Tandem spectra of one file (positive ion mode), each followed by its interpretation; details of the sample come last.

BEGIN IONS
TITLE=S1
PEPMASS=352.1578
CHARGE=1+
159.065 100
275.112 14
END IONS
[M+NH4]+ of C14H22O9; a weak lead is [2-acetyloxy-3-(2,3-diacetyloxypropoxy)propyl] acetate, CC(=O)OCC(COCC(COC(C)=O)OC(C)=O)OC(C)=O or something close to it. Estimated probability 0.51. It comes off at 9.9 min.
Annotated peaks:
  275.112: C12H19O7+ (C2H7NO2 lost)
  159.065: C7H11O4+
Possible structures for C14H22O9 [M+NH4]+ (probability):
  [2-acetyloxy-3-(2,3-diacetyloxypropoxy)propyl] acetate, CC(=O)OCC(COCC(COC(C)=O)OC(C)=O)OC(C)=O: 27%
  CC(=O)OCC(COC(C)=O)OC(COC(C)=O)COC(C)=O: 13%
  CC(=O)OCC(COC(C)=O)OCC(COC(C)=O)OC(C)=O: 9%
  other: 51%

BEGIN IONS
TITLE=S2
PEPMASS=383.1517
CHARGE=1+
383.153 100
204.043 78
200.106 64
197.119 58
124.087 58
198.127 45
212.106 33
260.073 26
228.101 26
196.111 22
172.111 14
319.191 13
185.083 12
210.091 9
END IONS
Likely formula C20H22N4O2S ([M+H]+, ion C20H23N4O2S+). Class: Benzene and substituted derivatives. Estimated probability 0.75. It comes off at 9.3 min.
Annotated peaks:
  383.153: C20H23N4O2S+ (precursor)
  319.191: C20H23N4+ (O2S lost)
  260.073: C14H14NO2S+
  228.101: C14H14NO2+
  212.106: C14H14NO+
  210.091: C14H12NO+
  200.106: C13H14NO+
  198.127: C14H16N+
  197.119: C14H15N+•
  185.083: C12H11NO+•
  172.111: C12H14N+
  124.087: C6H10N3+

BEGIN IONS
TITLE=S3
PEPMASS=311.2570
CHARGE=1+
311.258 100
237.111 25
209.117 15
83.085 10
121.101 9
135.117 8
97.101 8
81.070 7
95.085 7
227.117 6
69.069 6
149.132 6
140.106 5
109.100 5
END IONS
Ion formula C19H35O3+; adduct and structure open. Estimated probability 0.99. It comes off at 10.1 min.
Annotated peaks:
  311.258: C19H35O3+ (precursor)
  149.132: C11H17+
  135.117: C10H15+
  121.101: C9H13+
  109.100: C8H13+
  97.101: C7H13+
  95.085: C7H11+
  83.085: C6H11+
  81.070: C6H9+
  69.069: C5H9+

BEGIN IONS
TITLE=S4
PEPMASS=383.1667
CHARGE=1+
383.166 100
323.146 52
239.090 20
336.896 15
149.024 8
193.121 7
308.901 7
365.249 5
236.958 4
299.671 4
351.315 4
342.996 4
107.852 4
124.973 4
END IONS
Losses from the precursor: C2H4O2 to 323.146. Tentative formulas, best first: C23H27O3S+, score 0.12. It comes off at 10.2 min.

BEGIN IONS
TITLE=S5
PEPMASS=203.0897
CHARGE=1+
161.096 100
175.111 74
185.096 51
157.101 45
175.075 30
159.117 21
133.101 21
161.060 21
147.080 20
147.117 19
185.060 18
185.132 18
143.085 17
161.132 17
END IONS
Low-mass fragments fit 157.101 C12H13+, 143.085 C11H11+, 133.101 C10H13+. It comes off at 9.6 min.

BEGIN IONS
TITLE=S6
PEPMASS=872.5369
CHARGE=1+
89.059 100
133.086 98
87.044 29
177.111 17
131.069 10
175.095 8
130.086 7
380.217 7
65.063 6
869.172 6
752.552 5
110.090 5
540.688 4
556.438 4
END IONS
[M+NH4]+ of C38H78O20, probably OCCOCCOCCOCCOCCOCCOCCOCCOCCOCCOCCOCCOCCOCCOCCOCCOCCOCCOCCO. Estimated probability 0.71. It comes off at 9.2 min.
Annotated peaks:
  177.111: C8H17O4+ from *CCOCCOCCOCCO
  175.095: C8H15O4+
  133.086: C6H13O3+ from *CCOCCOCCO
  131.069: C6H11O3+
  89.059: C4H9O2+ from *CCOCCO
  87.044: C4H7O2+
Possible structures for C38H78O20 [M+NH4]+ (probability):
  OCCOCCOCCOCCOCCOCCOCCOCCOCCOCCOCCOCCOCCOCCOCCOCCOCCOCCOCCO: 71%
  other: 29%

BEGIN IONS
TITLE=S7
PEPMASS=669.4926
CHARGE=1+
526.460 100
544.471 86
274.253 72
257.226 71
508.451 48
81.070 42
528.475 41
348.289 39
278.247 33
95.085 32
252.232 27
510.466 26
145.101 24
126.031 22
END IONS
Tentatively the lipid PE-Cer 35:4;O2 (C37H69N2O6P, [M+H]+). Estimated probability 0.53. It comes off at 10.6 min.
Annotated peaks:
  544.471: C35H62NO3+
  528.475: C35H62NO2+
  526.460: C35H60NO2+
  510.466: C35H60NO+
  348.289: C22H38NO2+
  278.247: C18H32NO+
  274.253: C19H32N+
  257.226: C19H29+
  252.232: C16H30NO+
  145.101: C11H13+
  126.031: C2H9NO3P+
  95.085: C7H11+
  81.070: C6H9+

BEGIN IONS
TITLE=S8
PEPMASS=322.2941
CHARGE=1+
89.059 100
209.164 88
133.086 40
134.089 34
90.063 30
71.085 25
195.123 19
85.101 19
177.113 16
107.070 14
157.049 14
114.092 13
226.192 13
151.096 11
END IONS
Tentative composition C17H40NO4+. This spectrum alone may not be enough to confirm it. Estimated probability 0.64. It comes off at 9.7 min.
Annotated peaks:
  151.096: C6H15O4+
  107.070: C4H11O3+
  85.101: C6H13+
  71.085: C5H11+
Possible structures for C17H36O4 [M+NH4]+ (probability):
  2-[2-(2-undecoxyethoxy)ethoxy]ethanol, CCCCCCCCCCCOCCOCCOCCO: 22%
  2-[2-[2-(8-methyldecoxy)ethoxy]ethoxy]ethanol, CCC(C)CCCCCCCOCCOCCOCCO: 6%
  2-[2-[2-(9-methyldecoxy)ethoxy]ethoxy]ethanol, CC(C)CCCCCCCCOCCOCCOCCO: 5%
  2-[2-[2-(4-methyldecoxy)ethoxy]ethoxy]ethanol, CCCCCCC(C)CCCOCCOCCOCCO: 3%
  2-[2-[2-(3-methyldecoxy)ethoxy]ethoxy]ethanol, CCCCCCCC(C)CCOCCOCCOCCO: 3%
  other: 61%

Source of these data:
Mass spectrometer: LTQ Orbitrap Elite
Preparation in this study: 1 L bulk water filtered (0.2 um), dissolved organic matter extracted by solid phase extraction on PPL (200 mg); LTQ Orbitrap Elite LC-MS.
Run type: pooled QC
Study: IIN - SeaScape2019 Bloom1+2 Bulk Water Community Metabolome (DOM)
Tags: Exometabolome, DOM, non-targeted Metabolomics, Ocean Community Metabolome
